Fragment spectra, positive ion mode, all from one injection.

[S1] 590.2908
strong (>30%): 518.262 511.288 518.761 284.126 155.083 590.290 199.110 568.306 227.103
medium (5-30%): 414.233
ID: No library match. Formula: undetermined. Observed at 2.2 min.

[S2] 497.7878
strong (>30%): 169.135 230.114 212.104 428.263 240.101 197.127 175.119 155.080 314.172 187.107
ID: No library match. Formula: undetermined. Observed at 2.4 min.

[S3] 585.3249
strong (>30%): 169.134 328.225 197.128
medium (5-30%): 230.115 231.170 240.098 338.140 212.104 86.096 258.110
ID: [M+H]+ of C26H44N6O9; a weak lead is CC(C)CC(NC(=O)C(NC(=O)C1CCCN1C(=O)C(CCC(=O)O)NC(=O)C(N)CCC(N)=O)C(C)C)C(=O)O or something close to it. Likely class: Carboxylic acids and derivatives. (p = 0.50). Observed at 2.5 min.
Fragment ions: 86.096 C5H12N+; 169.134 C9H17N2O+; 197.128 C10H17N2O2+; 212.104 C9H14N3O3+; 230.115 C9H16N3O4+; 231.170 C11H23N2O3+; 240.098 C10H14N3O4+; 258.110 C10H16N3O5+; 328.225 C16H30N3O4+
Candidates for C26H44N6O9 [M+H]+, with the chance of each: CC(C)CC(NC(=O)C(NC(=O)C1CCCN1C(=O)C(CCC(=O)O)NC(=O)C(N)CCC(N)=O)C(C)C)C(=O)O, p=0.34; other, p=0.66

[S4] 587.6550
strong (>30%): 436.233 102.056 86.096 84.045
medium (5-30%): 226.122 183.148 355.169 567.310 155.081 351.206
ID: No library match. Formula: undetermined. By mass alone: 102.056 C4H8NO2+, 86.096 C5H12N+, 84.045 C4H6NO+. Often a marker: 86.096 (leucine or isoleucine immonium), 84.045 (glutamate or glutamine fragment); isomers are possible. Observed at 2.6 min.

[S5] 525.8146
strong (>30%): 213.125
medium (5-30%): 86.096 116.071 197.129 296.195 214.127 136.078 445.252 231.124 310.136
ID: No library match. Formula: undetermined. By mass alone: 116.071 C5H10NO2+, 86.096 C5H12N+. Observed at 2.6 min.

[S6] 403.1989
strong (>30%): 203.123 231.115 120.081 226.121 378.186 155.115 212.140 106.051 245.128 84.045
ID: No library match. Formula: undetermined. By mass alone: 120.081 C8H10N+, 106.051 C3H8NO3+, 84.045 C4H6NO+. Often a marker: 120.081 (phenylalanine immonium), 84.045 (glutamate or glutamine fragment); isomers are possible. Observed at 2.7 min.

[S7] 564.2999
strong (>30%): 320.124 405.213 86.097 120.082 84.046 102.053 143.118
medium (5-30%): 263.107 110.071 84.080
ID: Ion C27H42N5O8+, likely [M+H]+ of C27H41N5O8; structure open. Likely class: Polypeptides. This scan alone may not settle the call. (p = 0.92). Observed at 2.8 min.
Fragment ions: 84.046 C4H6NO+; 86.097 C5H12N+; 110.071 C5H8N3+; 120.082 C8H10N+; 143.118 C7H15N2O+; 263.107 C18H15O2+; 320.124 C15H18N3O5+; 405.213 C20H29N4O5+

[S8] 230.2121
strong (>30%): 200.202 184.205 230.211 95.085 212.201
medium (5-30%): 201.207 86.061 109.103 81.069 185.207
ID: Tentative composition C13H28NO2+. The call may need more than this one scan. (p = 0.74). Observed at 3.9 min.
Fragment ions: 81.069 C6H9+; 86.061 C4H8NO+; 95.085 C7H11+; 200.202 C12H26NO+; 212.201 C13H26NO+; 230.211 C13H28NO2+ precursor

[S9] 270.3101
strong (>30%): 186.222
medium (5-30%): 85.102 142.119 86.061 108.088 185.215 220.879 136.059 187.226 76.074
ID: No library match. Formula: undetermined. Observed at 6.8 min.

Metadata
Source: Prevotella histicola
Acquired on: maXis
Preparation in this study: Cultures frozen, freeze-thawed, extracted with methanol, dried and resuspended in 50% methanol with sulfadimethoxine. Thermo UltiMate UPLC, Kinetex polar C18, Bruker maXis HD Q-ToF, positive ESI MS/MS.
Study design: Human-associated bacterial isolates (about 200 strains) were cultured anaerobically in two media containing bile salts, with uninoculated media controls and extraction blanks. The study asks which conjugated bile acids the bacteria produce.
Material: bacterial culture
Extract: methanol
Method: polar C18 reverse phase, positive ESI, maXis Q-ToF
Time: 72 h anaerobic incubation
Medium: fecal culture medium with bile salts
Strain: Prevotella histicola F0411
Study: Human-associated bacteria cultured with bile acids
